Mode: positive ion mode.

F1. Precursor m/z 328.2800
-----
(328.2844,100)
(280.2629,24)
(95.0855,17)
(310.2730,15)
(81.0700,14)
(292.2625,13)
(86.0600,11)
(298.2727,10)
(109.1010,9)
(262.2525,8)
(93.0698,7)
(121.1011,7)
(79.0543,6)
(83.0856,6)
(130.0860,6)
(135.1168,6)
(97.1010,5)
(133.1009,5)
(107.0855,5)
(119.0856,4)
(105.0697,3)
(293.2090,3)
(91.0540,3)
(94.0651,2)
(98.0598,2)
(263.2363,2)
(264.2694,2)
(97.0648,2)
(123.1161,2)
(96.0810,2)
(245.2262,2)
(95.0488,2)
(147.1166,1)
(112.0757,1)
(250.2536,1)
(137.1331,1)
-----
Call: Low-mass fragments fit 137.1331 C10H17+, 121.1011 C9H13+, 119.0856 C9H11+, 109.1010 C8H13+, 107.0855 C8H11+, 105.0697 C8H9+, 97.1010 C7H13+, 96.0810 C6H10N+, 95.0855 C7H11+, 94.0651 C6H8N+, 93.0698 C7H9+, 91.0540 C7H7+, 86.0600 C4H8NO+, 83.0856 C6H11+, 81.0700 C6H9+, 79.0543 C6H7+. tR 294 s.

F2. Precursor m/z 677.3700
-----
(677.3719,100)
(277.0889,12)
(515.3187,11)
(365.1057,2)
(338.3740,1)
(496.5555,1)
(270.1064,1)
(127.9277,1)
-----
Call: Tentative composition C31H58NaO14+. tR 302 s.
Peak formulas, by exact mass: 277.0889 = C9H18NaO8+ | 515.3187 = C25H48NaO9+ | 677.3719 = C31H58NaO14+ precursor

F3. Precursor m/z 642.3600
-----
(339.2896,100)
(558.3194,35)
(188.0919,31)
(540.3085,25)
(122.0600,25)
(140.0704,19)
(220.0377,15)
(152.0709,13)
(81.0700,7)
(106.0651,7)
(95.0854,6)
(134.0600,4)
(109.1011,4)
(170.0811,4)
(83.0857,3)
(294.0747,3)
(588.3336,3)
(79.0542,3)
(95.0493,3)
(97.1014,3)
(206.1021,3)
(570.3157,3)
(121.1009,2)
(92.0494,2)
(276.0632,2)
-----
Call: Low-mass fragments fit 106.0651 C7H8N+, 95.0854 C7H11+, 81.0700 C6H9+. Candidate ion formulas, none certain: C29H57NO12P+ (score 0.10, explains 100%). tR 306 s.

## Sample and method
Organism: Zea mays, Bacillus subtilis
Acquired on: Q-Exactive
Preparation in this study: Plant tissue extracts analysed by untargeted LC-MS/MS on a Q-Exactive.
Time: time point T1
Material: seed
Study: Corn Time Laps II
